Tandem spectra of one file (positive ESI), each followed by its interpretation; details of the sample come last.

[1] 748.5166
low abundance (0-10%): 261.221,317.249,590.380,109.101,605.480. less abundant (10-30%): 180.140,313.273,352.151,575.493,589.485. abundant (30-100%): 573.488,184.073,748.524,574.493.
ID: Likely formula C39H74NO10P ([M+H]+, ion C39H75NO10P+). Class: Glycerophospholipids. Eluted at 9.5 min.
Fragment ions: 109.101 C8H13+ | 184.073 C5H15NO4P+ | 261.221 C18H29O+ | 317.249 C21H33O2+ | 352.151 C14H27NO7P+ | 573.488 C37H65O4+ (loss of C2H10NO6P) | 589.485 C37H65O5+ (loss of C2H10NO5P) | 605.480 C37H65O6+ (loss of C2H10NO4P)

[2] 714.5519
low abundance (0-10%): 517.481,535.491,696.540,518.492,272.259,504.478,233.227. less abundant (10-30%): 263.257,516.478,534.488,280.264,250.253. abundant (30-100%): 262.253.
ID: Tentatively the lipid HexCer 34:2;O3 (C40H75NO9, [M+H]+). Eluted at 10.0 min.
Fragment ions: 233.227 C17H29+ | 250.253 C17H32N+ | 262.253 C18H32N+ | 272.259 C16H34NO2+ | 280.264 C18H34NO+ | 504.478 C33H62NO2+ | 516.478 C34H62NO2+ (loss of C6H14O7) | 534.488 C34H64NO3+ (loss of C6H12O6) | 696.540 C40H74NO8+ (loss of H2O)

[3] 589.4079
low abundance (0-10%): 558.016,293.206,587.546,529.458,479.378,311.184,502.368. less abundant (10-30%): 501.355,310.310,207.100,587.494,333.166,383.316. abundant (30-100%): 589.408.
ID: Ion formula probably C33H58NaO7+. Eluted at 10.5 min.

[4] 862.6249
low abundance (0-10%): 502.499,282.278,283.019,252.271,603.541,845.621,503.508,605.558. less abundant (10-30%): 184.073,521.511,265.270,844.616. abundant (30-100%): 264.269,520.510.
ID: Tentatively the lipid Hex2Cer 34:1;O2 (C46H87NO13, [M+H]+). Eluted at 10.1 min.
Fragment ions: 184.073 C9H12O4+• | 264.269 C18H34N+ | 502.499 C34H64NO+ | 520.510 C34H66NO2+ | 844.616 C46H86NO12+ (loss of H2O)

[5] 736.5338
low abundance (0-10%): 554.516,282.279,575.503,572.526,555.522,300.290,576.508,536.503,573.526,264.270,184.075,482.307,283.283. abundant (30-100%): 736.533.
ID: Ion formula probably C40H75NNaO9+. This scan alone may not settle the call. Eluted at 9.9 min.
Fragment ions: 184.075 C12H10NO+ | 264.270 C18H34N+ | 282.279 C18H36NO+ | 300.290 C18H38NO2+ | 554.516 C34H68NO4+ (loss of C6H7NaO5) | 572.526 C34H70NO5+ (loss of C6H5NaO4) | 736.533 C40H75NNaO9+ (precursor)

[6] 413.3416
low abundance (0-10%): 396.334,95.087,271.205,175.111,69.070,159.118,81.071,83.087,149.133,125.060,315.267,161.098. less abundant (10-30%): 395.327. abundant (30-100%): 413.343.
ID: Ion formula C28H45O2+; adduct and structure open. Eluted at 9.5 min.

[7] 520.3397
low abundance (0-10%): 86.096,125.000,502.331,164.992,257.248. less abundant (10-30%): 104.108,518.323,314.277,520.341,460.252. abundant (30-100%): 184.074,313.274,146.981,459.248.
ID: Tentatively the lipid LPC 18:2 (C26H50NO7P, [M+H]+). Eluted at 6.9 min.
Fragment ions: 86.096 C5H12N+ | 104.108 C5H14NO+ | 125.000 C2H6O4P+ | 184.074 C5H15NO4P+ | 257.248 C16H33O2+ | 313.274 C19H37O3+ | 502.331 C26H49NO6P+ (loss of H2O) | 520.341 C26H51NO7P+ (precursor)

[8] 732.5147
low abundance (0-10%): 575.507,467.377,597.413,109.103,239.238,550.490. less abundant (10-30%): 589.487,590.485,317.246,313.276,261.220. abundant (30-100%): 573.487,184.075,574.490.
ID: Ion formula probably C39H75NO9P+. Eluted at 9.5 min.
Fragment ions: 184.075 C12H10NO+ | 573.487 C37H65O4+ (loss of C2H10NO5P) | 590.485 C37H67O3P+• | 597.413 C30H62O9P+ (loss of C9H13N)

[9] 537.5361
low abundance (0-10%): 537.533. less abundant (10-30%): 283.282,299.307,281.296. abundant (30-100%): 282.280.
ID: [M+H]+ of C34H68N2O2; a weak lead is N-[2-(hexadecanoylamino)ethyl]hexadecanamide, CCCCCCCCCCCCCCCC(=O)NCCNC(=O)CCCCCCCCCCCCCCC or something close to it. Class: Fatty Acyls. Eluted at 9.4 min.
Candidates for C34H68N2O2 [M+H]+, with the chance of each: N-[2-(hexadecanoylamino)ethyl]hexadecanamide, CCCCCCCCCCCCCCCC(=O)NCCNC(=O)CCCCCCCCCCCCCCC, p=68% | none of these, p=32%
Fragment ions: 281.296 C18H37N2+ | 282.280 C18H36NO+ | 299.307 C18H39N2O+ | 537.533 C34H69N2O2+ (precursor)

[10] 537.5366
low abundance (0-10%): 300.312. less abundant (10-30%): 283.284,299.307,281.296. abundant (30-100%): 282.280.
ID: [M+H]+ of C34H68N2O2; a weak lead is N-[2-(hexadecanoylamino)ethyl]hexadecanamide, CCCCCCCCCCCCCCCC(=O)NCCNC(=O)CCCCCCCCCCCCCCC or something close to it. Eluted at 9.5 min.
Candidates for C34H68N2O2 [M+H]+, with the chance of each: N-[2-(hexadecanoylamino)ethyl]hexadecanamide, CCCCCCCCCCCCCCCC(=O)NCCNC(=O)CCCCCCCCCCCCCCC, p=68% | none of these, p=32%
Fragment ions: 281.296 C18H37N2+ | 282.280 C18H36NO+ | 299.307 C18H39N2O+

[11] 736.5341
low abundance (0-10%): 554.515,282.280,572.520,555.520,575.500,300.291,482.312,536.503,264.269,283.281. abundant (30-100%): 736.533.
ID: Ion formula probably C40H75NNaO9+. This scan alone may not settle the call. Eluted at 10.0 min.
Fragment ions: 264.269 C18H34N+ | 282.280 C18H36NO+ | 300.291 C18H38NO2+ | 482.312 C26H44NO7+ | 536.503 C32H67NNaO3+ | 554.515 C34H68NO4+ (loss of C6H7NaO5) | 736.533 C40H75NNaO9+ (precursor)

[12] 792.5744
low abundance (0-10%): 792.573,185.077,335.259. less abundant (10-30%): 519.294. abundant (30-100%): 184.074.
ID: Probably PC 34:1;O2, C42H82NO10P, as [M+H]+. Eluted at 10.2 min.
Fragment ions: 184.074 C5H15NO4P+ | 335.259 C21H35O3+ | 792.573 C42H83NO10P+ (precursor)

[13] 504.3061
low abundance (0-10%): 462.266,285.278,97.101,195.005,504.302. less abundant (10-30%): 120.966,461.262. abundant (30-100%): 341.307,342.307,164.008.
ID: Probably LPE 18:0, C23H48NO7P, as [M+Na]+. This scan alone may not settle the call. Eluted at 7.5 min.
Fragment ions: 97.101 C7H13+ | 164.008 C2H8NNaO4P+ | 341.307 C21H41O3+ (loss of C2H7NNaO4P) | 504.302 C23H48NNaO7P+ (precursor)

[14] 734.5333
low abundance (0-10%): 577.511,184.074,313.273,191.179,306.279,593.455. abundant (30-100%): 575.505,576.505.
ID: Ion formula probably C39H77NO9P+. Eluted at 9.9 min.
Fragment ions: 184.074 C5H15NO4P+ | 306.279 C20H36NO+ | 575.505 C37H67O4+ (loss of C2H10NO5P) | 593.455 C32H66O7P+ (loss of C7H11NO2)

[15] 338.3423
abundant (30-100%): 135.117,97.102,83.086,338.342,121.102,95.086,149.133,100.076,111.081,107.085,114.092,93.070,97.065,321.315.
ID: Likely formula C22H43NO ([M+H]+, ion C22H44NO+). Eluted at 9.8 min.
Fragment ions: 83.086 C6H11+ | 93.070 C7H9+ | 95.086 C7H11+ | 97.065 C6H9O+ | 97.102 C7H13+ | 100.076 C5H10NO+ | 107.085 C8H11+ | 111.081 C7H11O+ | 114.092 C6H12NO+ | 121.102 C9H13+ | 135.117 C10H15+ | 149.133 C11H17+ (loss of C11H27NO) | 321.315 C22H41O+ (loss of NH3) | 338.342 C22H44NO+ (precursor)

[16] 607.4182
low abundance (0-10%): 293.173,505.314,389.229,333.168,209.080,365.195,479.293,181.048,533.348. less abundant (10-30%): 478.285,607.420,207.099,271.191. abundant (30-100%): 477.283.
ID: No confident formula. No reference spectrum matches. Eluted at 10.1 min.

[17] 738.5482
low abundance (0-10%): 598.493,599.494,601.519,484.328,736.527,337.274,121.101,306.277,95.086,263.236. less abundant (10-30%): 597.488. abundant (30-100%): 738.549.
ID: Ion formula probably C40H77NNaO9+. This ion alone may not settle the call. Eluted at 10.1 min.
Fragment ions: 95.086 C7H11+ | 121.101 C9H13+ | 306.277 C18H37NNaO+ | 337.274 C21H37O3+ | 484.328 C26H46NO7+ | 738.549 C40H77NNaO9+ (precursor)

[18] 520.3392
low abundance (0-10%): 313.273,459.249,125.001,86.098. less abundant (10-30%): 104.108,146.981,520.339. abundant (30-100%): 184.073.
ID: Tentatively the lipid LPC 18:2 (C26H50NO7P, [M+H]+). Eluted at 7.0 min.
Fragment ions: 104.108 C5H14NO+ | 184.073 C5H15NO4P+ | 520.339 C26H51NO7P+ (precursor)

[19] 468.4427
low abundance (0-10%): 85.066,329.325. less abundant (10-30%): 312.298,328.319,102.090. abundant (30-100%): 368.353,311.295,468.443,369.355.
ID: Ion formula probably C29H58NO3+. This spectrum alone may not be enough to confirm it. Eluted at 8.6 min.
Fragment ions: 311.295 C20H39O2+ (loss of C9H19NO) | 368.353 C23H46NO2+ (loss of C6H12O) | 468.443 C29H58NO3+ (precursor)

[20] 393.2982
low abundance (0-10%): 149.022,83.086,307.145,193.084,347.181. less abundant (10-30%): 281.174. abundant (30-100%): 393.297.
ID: [M+Na]+ of C22H42O4; best candidate, uncertain: Di(2-ethylhexyl) adipate, CCCCC(CC)COC(=O)CCCCC(=O)OCC(CC)CCCC. Eluted at 9.8 min.

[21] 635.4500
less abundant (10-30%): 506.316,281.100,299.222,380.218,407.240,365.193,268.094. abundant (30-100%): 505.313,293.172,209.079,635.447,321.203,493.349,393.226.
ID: Tentative formulas, best first: C35H64NaO8+, score 0.23. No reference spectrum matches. Eluted at 10.5 min.

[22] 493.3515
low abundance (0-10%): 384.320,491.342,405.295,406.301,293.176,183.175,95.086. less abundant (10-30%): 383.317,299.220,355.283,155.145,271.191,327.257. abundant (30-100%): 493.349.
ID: Ion formula probably C27H50NaO6+. This scan alone may not settle the call. Eluted at 10.4 min.

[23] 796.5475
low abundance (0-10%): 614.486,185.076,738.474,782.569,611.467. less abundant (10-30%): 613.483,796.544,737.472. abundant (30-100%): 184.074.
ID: Ion formula probably C42H80NNaO9P+. Eluted at 9.8 min.
Fragment ions: 737.472 C39H71NaO9P+ (loss of C3H9N) | 796.544 C42H80NNaO9P+ (precursor)

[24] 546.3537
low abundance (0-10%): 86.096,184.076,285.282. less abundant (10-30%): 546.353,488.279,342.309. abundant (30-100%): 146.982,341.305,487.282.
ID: Probably LPC 18:0, C26H54NO7P, as [M+Na]+. Eluted at 7.6 min.
Fragment ions: 86.096 C5H12N+ | 146.982 C2H5NaO4P+ | 184.076 C12H10NO+ | 341.305 C21H41O3+ | 487.282 C23H45NaO7P+ (loss of C3H9N) | 546.353 C26H54NNaO7P+ (precursor)

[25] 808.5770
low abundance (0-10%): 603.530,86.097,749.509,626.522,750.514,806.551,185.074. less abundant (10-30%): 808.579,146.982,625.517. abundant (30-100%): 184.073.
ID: Probably PC 38:6, C46H80NO8P, as [M+H]+. The selected precursor is its M+2 isotope peak. Eluted at 8.8 min.

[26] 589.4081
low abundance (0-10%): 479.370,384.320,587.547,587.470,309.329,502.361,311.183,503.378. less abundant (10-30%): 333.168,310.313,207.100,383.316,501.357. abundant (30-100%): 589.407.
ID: Ion formula probably C33H58NaO7+. Eluted at 10.5 min.
Fragment ions: 207.100 C10H16NaO3+ | 311.183 C15H28NaO5+ | 333.168 C17H26NaO5+ | 383.316 C23H43O4+ | 589.407 C33H58NaO7+ (precursor)

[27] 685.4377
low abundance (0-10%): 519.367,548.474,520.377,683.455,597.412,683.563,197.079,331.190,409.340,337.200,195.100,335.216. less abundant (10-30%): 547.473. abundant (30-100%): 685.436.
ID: Ion formula probably C42H63NaO4P+. This ion alone may not settle the call. Eluted at 10.6 min.

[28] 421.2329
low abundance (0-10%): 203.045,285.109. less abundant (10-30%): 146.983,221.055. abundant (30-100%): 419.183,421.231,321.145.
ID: Ion formula C18H39NaO7P+; adduct and structure open. Eluted at 7.4 min.

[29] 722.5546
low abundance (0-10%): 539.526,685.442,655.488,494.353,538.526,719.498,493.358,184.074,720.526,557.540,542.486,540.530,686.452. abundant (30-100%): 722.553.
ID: Ion formula probably C40H77NNaO8+. This scan alone may not settle the call. Eluted at 10.5 min.

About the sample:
Source given for the study: food metagenome
Instrument: maXis
Study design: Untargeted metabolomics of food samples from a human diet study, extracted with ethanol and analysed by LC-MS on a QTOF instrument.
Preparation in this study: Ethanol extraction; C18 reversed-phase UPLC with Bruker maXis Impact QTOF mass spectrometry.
This injection: material: food; method: C18 RP-UPLC, Bruker maXis Impact QTOF; extract: ethanol
Dataset: ONR - Human Diet - QTOF
Repository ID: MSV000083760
